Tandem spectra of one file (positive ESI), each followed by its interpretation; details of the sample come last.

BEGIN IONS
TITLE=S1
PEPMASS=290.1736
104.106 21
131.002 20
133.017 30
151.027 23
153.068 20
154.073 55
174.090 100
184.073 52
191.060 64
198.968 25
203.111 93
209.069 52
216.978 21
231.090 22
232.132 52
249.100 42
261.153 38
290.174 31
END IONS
Fragments with one fitting formula: 104.106 C5H14NO+. Commonly read as 104.106 (choline), though other structures fit. Observed at 5.2 min.

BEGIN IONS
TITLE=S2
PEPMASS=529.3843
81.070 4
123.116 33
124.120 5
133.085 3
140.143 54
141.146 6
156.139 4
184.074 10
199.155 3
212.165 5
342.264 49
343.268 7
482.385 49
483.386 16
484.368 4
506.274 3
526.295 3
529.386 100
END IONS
Tentative composition C28H53N2O7+. Observed at 5.3 min.
Annotated peaks: 81.070 C6H9+ | 123.116 C9H15+ | 140.143 C9H18N+ | 156.139 C9H18NO+ | 212.165 C12H22NO2+ | 342.264 C19H36NO4+ | 529.386 precursor

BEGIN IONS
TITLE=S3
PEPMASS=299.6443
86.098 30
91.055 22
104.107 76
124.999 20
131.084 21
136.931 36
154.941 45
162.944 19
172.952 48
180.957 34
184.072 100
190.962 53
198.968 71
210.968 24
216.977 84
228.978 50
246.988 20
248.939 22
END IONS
Fragments with one fitting formula: 91.055 C7H7+. Commonly read as 91.055 (benzyl or tropylium), though other structures fit. Observed at 5.4 min.

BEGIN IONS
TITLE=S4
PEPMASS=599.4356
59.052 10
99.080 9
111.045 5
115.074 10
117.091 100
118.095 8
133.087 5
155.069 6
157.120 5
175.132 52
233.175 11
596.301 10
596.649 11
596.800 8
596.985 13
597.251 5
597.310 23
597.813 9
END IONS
[M+H]+ of C30H62O11: PPG (10), CC(O)COC(C)COC(C)COC(C)COC(C)COC(C)COC(C)COC(C)COC(C)COC(C)CO, or an isomer much like it. Class: Organooxygen compounds. This scan alone may not settle the call. Observed at 5.6 min.
Candidates for C30H62O11 [M+H]+, with the chance of each: PPG (10), CC(O)COC(C)COC(C)COC(C)COC(C)COC(C)COC(C)COC(C)COC(C)COC(C)CO (0.46) | CC(O)COC(C)COC(C)COC(C)COC(C)COCC(C)OCC(C)OCC(C)OCC(C)OCC(C)O (0.08) | not listed (0.46)
Annotated peaks: 99.080 C6H11O+ | 111.045 C6H7O2+ | 117.091 C6H13O2+ | 133.087 C6H13O3+ | 175.132 C9H19O3+ | 233.175 C12H25O4+

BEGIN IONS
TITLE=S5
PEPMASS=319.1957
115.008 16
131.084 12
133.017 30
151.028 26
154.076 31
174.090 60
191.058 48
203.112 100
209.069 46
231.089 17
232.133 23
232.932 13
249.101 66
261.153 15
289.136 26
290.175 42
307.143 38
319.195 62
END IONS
No annotation. Observed at 5.6 min.

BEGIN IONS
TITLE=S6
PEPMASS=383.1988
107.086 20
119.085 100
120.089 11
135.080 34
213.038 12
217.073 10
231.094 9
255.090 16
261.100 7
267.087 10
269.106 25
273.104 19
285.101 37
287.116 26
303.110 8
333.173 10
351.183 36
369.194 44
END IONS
Fragments with one fitting formula: 119.085 C9H11+, 107.086 C8H11+. Tentative formulas, best first: C22H27N2O4+ (85% of fragment height). Observed at 5.8 min.

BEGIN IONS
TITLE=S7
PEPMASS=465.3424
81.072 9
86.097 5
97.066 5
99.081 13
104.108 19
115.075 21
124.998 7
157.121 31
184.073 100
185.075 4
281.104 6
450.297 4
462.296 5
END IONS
Fragments with one fitting formula: 104.108 C5H14NO+, 99.081 C6H11O+, 97.066 C6H9O+, 86.097 C5H12N+. Commonly read as 104.108 (choline), though other structures fit. Observed at 5.9 min.

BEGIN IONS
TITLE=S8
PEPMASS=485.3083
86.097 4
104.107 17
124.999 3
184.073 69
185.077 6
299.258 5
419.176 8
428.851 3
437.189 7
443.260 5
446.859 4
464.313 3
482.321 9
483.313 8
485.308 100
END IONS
Fragments with one fitting formula: 104.107 C5H14NO+, 86.097 C5H12N+. Commonly read as 104.107 (choline), though other structures fit. Observed at 6.1 min.

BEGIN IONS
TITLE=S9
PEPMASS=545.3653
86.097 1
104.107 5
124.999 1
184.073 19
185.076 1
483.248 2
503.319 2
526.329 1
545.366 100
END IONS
Precursor loses C3H6 to 503.319. Fragments with one fitting formula: 104.107 C5H14NO+. Commonly read as 104.107 (choline), though other structures fit. Observed at 6.2 min.

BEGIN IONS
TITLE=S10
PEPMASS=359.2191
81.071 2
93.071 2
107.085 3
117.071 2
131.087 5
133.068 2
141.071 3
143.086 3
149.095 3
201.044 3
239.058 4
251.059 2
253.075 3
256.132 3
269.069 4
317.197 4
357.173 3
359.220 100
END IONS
Tentative composition C22H31O4+. Observed at 6.2 min.

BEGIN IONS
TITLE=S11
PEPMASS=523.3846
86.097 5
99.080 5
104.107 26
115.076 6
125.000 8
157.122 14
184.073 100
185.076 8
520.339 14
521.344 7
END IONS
Fragments with one fitting formula: 104.107 C5H14NO+, 86.097 C5H12N+. Commonly read as 104.107 (choline), though other structures fit. Observed at 6.3 min.

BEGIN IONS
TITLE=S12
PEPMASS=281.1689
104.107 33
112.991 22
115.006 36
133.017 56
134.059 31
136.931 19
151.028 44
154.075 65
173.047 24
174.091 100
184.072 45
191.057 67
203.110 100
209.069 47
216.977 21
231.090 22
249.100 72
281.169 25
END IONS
Fragments with one fitting formula: 104.107 C5H14NO+. Commonly read as 104.107 (choline), though other structures fit. Observed at 6.3 min.

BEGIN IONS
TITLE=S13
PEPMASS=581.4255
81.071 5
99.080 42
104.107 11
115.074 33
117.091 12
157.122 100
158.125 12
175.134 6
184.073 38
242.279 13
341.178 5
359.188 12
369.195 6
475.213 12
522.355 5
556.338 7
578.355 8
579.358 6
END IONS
Fragments with one fitting formula: 104.107 C5H14NO+, 81.071 C6H9+. Observed at 6.6 min.

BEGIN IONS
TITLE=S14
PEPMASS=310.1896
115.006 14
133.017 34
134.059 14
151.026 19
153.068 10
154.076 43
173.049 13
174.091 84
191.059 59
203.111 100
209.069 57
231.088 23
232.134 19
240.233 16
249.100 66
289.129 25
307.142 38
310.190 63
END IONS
Reads as calcium adduct ion (CaC12H32NO5+). Observed at 6.7 min.

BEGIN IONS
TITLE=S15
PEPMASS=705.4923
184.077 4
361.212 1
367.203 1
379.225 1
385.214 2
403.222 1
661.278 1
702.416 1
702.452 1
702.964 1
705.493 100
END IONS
A weak lead: SM 35:7;O2, C40H69N2O6P, [M+H]+. Observed at 6.9 min.

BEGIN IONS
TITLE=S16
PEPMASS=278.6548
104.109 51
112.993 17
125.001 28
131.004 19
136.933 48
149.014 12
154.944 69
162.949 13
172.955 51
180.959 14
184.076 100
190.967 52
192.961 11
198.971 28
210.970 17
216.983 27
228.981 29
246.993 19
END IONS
Likely inorganic or metal-containing ion. Observed at 7.0 min.

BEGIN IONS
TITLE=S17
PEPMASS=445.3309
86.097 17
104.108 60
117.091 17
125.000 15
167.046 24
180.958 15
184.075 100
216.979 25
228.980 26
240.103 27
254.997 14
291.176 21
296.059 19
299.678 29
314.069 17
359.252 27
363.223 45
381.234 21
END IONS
Fragments with one fitting formula: 104.108 C5H14NO+, 86.097 C5H12N+. Commonly read as 104.108 (choline), though other structures fit. Observed at 7.1 min.

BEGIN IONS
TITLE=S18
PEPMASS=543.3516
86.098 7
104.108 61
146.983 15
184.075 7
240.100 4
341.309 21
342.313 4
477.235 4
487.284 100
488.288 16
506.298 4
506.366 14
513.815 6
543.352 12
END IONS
Fragments with one fitting formula: 104.108 C5H14NO+, 86.098 C5H12N+. Commonly read as 104.108 (choline), though other structures fit. Observed at 7.1 min.

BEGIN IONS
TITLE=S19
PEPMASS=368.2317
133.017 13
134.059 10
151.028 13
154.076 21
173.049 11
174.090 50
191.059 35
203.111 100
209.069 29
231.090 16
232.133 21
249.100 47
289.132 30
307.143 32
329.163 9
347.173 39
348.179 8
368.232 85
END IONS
Reads as calcium adduct ion (CaC15H38NO6+). Observed at 7.2 min.

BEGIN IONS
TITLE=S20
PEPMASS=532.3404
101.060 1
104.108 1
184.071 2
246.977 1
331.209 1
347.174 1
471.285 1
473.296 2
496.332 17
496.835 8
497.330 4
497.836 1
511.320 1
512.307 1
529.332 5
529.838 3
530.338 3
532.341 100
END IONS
Tentative composition C25H52NNaO7P+. This scan alone may not settle the call. Observed at 7.3 min.

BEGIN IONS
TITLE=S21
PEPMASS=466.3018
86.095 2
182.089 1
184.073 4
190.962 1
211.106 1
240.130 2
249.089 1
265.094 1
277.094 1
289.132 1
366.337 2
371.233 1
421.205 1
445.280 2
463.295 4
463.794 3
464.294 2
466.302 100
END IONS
Fragments with one fitting formula: 86.095 C5H12N+. Observed at 7.4 min.

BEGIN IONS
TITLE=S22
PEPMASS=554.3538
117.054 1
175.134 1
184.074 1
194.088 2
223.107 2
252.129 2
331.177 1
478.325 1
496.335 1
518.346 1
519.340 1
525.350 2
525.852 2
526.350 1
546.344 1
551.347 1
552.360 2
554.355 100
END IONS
Fragments with one fitting formula: 117.054 C5H9O3+. Observed at 7.4 min.

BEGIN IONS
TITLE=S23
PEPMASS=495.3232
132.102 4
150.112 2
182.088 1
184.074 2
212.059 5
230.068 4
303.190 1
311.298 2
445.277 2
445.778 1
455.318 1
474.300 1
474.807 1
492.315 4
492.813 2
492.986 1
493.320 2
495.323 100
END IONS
Fragments with one fitting formula: 150.112 C6H16NO3+. Observed at 7.6 min.

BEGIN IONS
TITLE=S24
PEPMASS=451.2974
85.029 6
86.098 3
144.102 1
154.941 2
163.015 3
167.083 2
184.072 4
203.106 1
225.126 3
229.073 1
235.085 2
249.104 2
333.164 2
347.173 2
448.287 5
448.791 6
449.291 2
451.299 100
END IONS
Fragments with one fitting formula: 85.029 C4H5O2+. Observed at 7.7 min.

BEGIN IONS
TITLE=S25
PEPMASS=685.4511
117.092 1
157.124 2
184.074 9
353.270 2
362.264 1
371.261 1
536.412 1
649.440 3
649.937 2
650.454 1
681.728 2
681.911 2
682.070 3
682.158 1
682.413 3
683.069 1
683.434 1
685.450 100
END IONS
Fragments with one fitting formula: 117.092 C6H13O2+. Observed at 7.9 min.

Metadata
Organism: Mus musculus
MS platform: impact
Preparation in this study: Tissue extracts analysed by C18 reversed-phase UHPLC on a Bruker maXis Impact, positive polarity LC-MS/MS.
Method: C18 RP-UHPLC positive maXis Impact
Treatment: Candida colonization
Material: vagina
